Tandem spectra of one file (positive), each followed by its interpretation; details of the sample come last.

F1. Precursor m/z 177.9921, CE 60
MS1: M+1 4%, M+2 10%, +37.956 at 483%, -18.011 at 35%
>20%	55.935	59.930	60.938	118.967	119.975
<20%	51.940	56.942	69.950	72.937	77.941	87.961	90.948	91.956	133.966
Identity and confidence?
Likely inorganic or metal-containing ion. Confidence 0.80. Observed at 13.4 min.

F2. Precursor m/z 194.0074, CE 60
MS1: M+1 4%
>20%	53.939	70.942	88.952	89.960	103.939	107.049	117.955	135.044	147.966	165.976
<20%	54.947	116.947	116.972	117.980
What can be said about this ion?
Likely inorganic or metal-containing ion. Confidence 0.80. Observed at 13.4 min.

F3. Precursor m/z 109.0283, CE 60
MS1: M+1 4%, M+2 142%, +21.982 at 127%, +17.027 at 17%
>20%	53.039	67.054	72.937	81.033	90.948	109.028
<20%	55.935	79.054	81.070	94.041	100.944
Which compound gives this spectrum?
Ion formula C6H5O2+; adduct and structure open. Observed at 15.0 min.

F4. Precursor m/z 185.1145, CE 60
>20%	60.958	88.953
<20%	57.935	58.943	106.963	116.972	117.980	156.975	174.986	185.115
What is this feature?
Likely inorganic or metal-containing ion. Confidence 0.80. The spectrum may be mixed. Observed at 11.7 min.

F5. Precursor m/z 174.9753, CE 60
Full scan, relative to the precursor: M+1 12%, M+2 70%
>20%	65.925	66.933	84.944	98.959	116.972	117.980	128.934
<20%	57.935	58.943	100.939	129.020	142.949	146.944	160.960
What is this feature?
Likely inorganic or metal-containing ion. Confidence 0.80. Observed at 12.3 min.

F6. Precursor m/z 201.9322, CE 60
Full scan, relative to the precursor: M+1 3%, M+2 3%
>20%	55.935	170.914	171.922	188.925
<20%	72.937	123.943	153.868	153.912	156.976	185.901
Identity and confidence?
Likely inorganic or metal-containing ion. Confidence 0.80. Observed at 14.3 min.

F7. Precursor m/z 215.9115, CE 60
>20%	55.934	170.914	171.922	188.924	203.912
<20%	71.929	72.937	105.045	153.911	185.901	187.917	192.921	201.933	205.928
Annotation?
Likely inorganic or metal-containing ion. Confidence 0.80. The spectrum may be mixed. Observed at 14.0 min.

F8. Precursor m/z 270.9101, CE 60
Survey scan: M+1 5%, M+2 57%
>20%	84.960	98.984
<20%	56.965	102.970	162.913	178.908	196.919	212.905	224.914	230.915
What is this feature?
Likely inorganic or metal-containing ion. Confidence 0.80. Observed at 13.2 min.

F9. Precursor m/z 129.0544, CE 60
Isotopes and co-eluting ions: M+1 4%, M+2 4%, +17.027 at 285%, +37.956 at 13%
>20%	55.054 [C4H7+ (loss of C2H2O3)]	55.935	57.034 [C3H5O+ (loss of C3H4O2)]	69.033 [C4H5O+ (loss of C2H4O2)]	72.937	73.028 [C3H5O2+ (loss of C3H4O)]	83.049 [C5H7O+ (loss of CH2O2)]	85.028 [C4H5O2+ (loss of C2H4O)]	90.948
<20%	59.049 [C3H7O+ (loss of C3H2O2)]	64.927	111.044 [C6H7O2+ (loss of H2O)]	113.964	114.971
Annotation?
Ion formula C6H9O3+; adduct and structure open. Confidence 1.00. Observed at 13.4 min.

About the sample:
Organism or sample type: Quercus ilex
MS platform: Thermo Q Exactive Orbitrap
Material: leaf
Time: day 12
Treatment: control (watered, not inoculated)
Method: positive mode
Sample: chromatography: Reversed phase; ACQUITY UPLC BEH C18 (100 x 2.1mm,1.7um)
Study: Untargeted metabolomics of Quercus ilex seedlings under drought and Phytophthora cinnamomi inoculation stresses
Accession: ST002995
